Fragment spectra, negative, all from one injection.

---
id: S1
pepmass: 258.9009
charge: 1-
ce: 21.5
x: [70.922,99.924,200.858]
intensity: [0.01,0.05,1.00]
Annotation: Reads as inorganic or metal-containing ion. A better scan would help confirm this. Elutes at 7.4 min.

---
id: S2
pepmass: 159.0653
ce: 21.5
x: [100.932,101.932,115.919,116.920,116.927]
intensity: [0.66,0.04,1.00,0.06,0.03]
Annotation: Reads as inorganic or metal-containing ion. The spectrum may be mixed. Elutes at 7.4 min.

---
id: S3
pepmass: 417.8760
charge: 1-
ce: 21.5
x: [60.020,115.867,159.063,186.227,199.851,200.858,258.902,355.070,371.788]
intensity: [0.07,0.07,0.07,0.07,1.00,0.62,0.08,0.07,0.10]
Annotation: Reads as inorganic or metal-containing ion. Elutes at 7.4 min.

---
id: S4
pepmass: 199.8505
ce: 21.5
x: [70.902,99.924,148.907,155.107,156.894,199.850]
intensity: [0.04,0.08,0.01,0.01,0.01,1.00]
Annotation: Reads as inorganic or metal-containing ion. Elutes at 7.5 min.

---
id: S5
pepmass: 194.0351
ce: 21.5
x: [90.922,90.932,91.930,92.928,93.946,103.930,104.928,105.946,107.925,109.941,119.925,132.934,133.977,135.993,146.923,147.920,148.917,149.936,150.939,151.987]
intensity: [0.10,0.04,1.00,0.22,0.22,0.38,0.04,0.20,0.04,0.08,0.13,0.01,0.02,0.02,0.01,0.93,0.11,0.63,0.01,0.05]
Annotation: Reads as inorganic or metal-containing ion. The spectrum may be mixed. Elutes at 7.4 min.

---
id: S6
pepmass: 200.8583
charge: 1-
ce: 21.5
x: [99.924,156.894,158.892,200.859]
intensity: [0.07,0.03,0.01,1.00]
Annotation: Reads as inorganic or metal-containing ion. Elutes at 7.4 min.

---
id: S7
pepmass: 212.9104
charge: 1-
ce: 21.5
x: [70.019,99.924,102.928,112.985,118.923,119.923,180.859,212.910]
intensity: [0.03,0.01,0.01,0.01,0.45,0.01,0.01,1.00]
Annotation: Reads as inorganic or metal-containing ion. Elutes at 7.4 min.

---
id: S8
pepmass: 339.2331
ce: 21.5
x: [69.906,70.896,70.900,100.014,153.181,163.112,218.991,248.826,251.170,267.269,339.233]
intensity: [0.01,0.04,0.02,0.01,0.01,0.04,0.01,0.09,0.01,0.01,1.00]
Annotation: Ion formula C23H31O2-; adduct and structure open. A better scan would help confirm this. Elutes at 7.4 min.

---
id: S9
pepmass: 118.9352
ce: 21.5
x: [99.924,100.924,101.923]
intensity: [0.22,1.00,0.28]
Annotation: Reads as inorganic or metal-containing ion. A better scan would help confirm this. The spectrum may be mixed. Elutes at 7.4 min.

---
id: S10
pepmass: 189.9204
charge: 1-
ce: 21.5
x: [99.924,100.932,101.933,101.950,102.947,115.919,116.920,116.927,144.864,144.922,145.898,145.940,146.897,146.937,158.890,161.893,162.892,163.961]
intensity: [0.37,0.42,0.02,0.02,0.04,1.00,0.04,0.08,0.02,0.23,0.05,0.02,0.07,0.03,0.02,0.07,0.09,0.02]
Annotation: Reads as inorganic or metal-containing ion. Elutes at 7.4 min.

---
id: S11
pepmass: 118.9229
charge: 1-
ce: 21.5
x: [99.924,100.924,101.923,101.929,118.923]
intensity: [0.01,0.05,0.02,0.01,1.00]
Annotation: Reads as inorganic or metal-containing ion. Elutes at 7.5 min.

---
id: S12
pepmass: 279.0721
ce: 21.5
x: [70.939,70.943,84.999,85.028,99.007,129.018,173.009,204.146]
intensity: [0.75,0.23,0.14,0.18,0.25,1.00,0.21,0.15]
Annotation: Best ion formula, uncertain: C10H15O9-. A better scan would help confirm this. Some main peaks are unassigned, so the spectrum may be mixed. Elutes at 7.5 min.

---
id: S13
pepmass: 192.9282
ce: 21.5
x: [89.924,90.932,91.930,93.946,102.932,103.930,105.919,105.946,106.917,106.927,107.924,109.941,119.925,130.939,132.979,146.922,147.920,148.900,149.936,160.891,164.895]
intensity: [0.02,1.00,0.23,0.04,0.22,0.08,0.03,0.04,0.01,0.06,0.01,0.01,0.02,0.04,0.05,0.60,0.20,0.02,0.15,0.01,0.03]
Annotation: Reads as inorganic or metal-containing ion. Elutes at 7.4 min.

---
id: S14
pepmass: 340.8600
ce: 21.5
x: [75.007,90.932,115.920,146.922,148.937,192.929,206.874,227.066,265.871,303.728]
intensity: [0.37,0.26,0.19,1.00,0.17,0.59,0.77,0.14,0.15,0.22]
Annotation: Reads as inorganic or metal-containing ion. Elutes at 7.4 min.

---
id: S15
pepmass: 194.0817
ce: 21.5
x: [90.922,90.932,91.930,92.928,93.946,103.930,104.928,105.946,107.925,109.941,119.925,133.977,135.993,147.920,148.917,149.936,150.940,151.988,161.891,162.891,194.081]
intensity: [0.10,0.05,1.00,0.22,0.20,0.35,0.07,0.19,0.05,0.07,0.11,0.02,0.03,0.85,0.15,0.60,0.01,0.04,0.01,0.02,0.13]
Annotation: Reads as inorganic or metal-containing ion. The spectrum may be mixed. Elutes at 7.5 min.

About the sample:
Species: Solanum lycopersicum
MS platform: Thermo Q Exactive Plus Orbitrap
Preparation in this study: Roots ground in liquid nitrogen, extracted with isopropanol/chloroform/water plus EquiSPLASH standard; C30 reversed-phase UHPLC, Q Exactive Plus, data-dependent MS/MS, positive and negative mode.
Run details: method: C30 reversed phase, negative mode; strain: Moneymaker; material: roots; treatment: hypoxia (48 h waterlogging); extract: isopropanol/chloroform/methanol lipid extraction
Dataset: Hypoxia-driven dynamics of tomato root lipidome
